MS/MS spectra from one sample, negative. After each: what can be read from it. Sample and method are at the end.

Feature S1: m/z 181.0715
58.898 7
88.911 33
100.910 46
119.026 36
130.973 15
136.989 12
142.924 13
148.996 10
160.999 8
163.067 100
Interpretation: Tentative composition C6H13O6-. This scan alone may not settle the call. Much of the strong signal is not assigned to this ion. Eluted at 8.3 min. Collision energy 35.

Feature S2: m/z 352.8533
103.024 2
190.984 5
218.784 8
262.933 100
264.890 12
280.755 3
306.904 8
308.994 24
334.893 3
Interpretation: Reads as inorganic or metal-containing ion. Estimated probability 0.65. Eluted at 8.4 min. Collision energy 35.

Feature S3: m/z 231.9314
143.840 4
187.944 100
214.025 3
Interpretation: Reads as inorganic or metal-containing ion. Estimated probability 0.65. Eluted at 8.4 min. Collision energy 35.

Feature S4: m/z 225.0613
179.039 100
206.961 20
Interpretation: Tentative composition C7H13O8-. Another ion of the same compound would help confirm this. Much of the strong signal is not assigned to this ion. Eluted at 8.4 min. Collision energy 35.

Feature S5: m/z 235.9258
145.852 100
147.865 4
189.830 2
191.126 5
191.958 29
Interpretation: Reads as inorganic or metal-containing ion. Estimated probability 0.65. Eluted at 8.5 min. Collision energy 35.

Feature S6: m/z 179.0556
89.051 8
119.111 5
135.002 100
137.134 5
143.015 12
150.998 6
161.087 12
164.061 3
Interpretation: Tentative composition C6H11O6-. Another ion of the same compound would help confirm this. Much of the strong signal is not assigned to this ion. Eluted at 8.6 min. Collision energy 35.

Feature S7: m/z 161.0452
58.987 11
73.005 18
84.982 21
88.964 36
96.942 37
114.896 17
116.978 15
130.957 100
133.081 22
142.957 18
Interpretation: Tentative composition C6H9O5-. Another ion of the same compound would help confirm this. Much of the strong signal is not assigned to this ion. Eluted at 8.6 min. Collision energy 35.

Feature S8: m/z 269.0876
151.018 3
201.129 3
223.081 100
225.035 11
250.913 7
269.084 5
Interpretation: Tentative composition C9H17O9-. Another ion of the same compound would help confirm this. Eluted at 8.6 min. Collision energy 35.

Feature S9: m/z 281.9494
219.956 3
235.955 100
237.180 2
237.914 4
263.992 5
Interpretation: Reads as inorganic or metal-containing ion. Estimated probability 0.65. Eluted at 8.7 min. Collision energy 35.

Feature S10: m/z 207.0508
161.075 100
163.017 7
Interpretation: Tentative composition C7H11O7-. This scan alone may not settle the call. Much of the strong signal is not assigned to this ion. The spectrum may be mixed. Eluted at 8.9 min. Collision energy 35.

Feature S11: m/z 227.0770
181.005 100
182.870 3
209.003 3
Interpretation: Tentative composition C7H15O8-. Another ion of the same compound would help confirm this. Much of the strong signal is not assigned to this ion. Eluted at 9.0 min. Collision energy 35.

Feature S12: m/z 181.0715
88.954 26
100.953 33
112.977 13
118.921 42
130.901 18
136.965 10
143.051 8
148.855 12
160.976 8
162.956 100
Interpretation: Tentative composition C6H13O6-. This scan alone may not settle the call. Much of the strong signal is not assigned to this ion. Eluted at 9.0 min. Collision energy 35.

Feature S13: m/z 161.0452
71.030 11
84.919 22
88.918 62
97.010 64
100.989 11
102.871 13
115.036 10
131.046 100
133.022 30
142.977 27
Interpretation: Tentative composition C6H9O5-. Another ion of the same compound would help confirm this. Much of the strong signal is not assigned to this ion. Eluted at 9.0 min. Collision energy 35.

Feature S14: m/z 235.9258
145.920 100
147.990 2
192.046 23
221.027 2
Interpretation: Reads as inorganic or metal-containing ion. This scan alone may not settle the call. Estimated probability 0.78. Eluted at 9.0 min. Collision energy 35.

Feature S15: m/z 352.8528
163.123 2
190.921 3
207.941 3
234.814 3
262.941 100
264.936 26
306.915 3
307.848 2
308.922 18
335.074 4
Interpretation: Reads as inorganic or metal-containing ion. Estimated probability 0.65. Eluted at 9.0 min. Collision energy 35.

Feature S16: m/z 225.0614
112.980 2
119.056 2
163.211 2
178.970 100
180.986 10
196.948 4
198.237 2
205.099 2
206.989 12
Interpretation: Ion formula C7H13O8-; adduct and structure open. This scan alone may not settle the call. Much of the strong signal is not assigned to this ion. Eluted at 9.1 min. Collision energy 35.

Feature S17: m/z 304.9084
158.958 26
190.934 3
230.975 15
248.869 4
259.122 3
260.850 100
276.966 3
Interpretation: Reads as inorganic or metal-containing ion. Estimated probability 0.65. Eluted at 9.2 min. Collision energy 35.

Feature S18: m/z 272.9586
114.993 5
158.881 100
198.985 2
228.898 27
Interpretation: Reads as inorganic or metal-containing ion. Estimated probability 0.80. Eluted at 9.3 min. Collision energy 35.

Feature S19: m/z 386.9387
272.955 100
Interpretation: Reads as inorganic or metal-containing ion. This scan alone may not settle the call. Estimated probability 0.78. Eluted at 9.3 min. Collision energy 35.

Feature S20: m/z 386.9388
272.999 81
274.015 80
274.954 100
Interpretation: Reads as inorganic or metal-containing ion. This scan alone may not settle the call. Estimated probability 0.78. Eluted at 9.3 min. Collision energy 35.

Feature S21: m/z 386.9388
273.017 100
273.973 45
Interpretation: Reads as inorganic or metal-containing ion. This scan alone may not settle the call. Estimated probability 0.78. Eluted at 9.3 min. Collision energy 35.

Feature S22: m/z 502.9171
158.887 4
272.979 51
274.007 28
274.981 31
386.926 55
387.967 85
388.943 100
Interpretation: Reads as inorganic or metal-containing ion. Estimated probability 0.65. Eluted at 9.3 min. Collision energy 35.

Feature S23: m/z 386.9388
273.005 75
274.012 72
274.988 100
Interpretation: Reads as inorganic or metal-containing ion. This scan alone may not settle the call. Estimated probability 0.78. Eluted at 9.3 min. Collision energy 35.

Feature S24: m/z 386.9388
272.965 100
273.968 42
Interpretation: Reads as inorganic or metal-containing ion. Estimated probability 0.80. Eluted at 9.4 min. Collision energy 35.

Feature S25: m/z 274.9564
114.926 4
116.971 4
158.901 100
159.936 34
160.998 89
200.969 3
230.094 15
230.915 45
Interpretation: Reads as inorganic or metal-containing ion. Estimated probability 0.65. Eluted at 9.4 min. Collision energy 35.

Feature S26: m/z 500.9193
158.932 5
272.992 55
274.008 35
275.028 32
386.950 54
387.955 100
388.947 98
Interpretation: Reads as inorganic or metal-containing ion. This scan alone may not settle the call. Estimated probability 0.78. Eluted at 9.4 min. Collision energy 35.

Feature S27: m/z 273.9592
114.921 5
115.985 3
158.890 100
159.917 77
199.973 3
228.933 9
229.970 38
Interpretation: Reads as inorganic or metal-containing ion. Estimated probability 0.80. Eluted at 9.4 min. Collision energy 35.

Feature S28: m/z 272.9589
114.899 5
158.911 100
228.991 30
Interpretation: Reads as inorganic or metal-containing ion. This scan alone may not settle the call. Estimated probability 0.78. Eluted at 9.8 min. Collision energy 35.

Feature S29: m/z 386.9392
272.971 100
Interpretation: Reads as inorganic or metal-containing ion. This scan alone may not settle the call. Estimated probability 0.78. Eluted at 9.8 min. Collision energy 35.

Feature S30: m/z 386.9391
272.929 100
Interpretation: Reads as inorganic or metal-containing ion. This scan alone may not settle the call. Estimated probability 0.78. Eluted at 9.9 min. Collision energy 35.

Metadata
Listed for the study as a whole: Petroselinum crispum, blank sample
Instrument: LTQ-FT (Thermo Fisher Scientific)
This injection: cultivar: Paramount; tissue: root; organism: Petroselinum crispum
Project: LC-MS analysis of parsley
Repository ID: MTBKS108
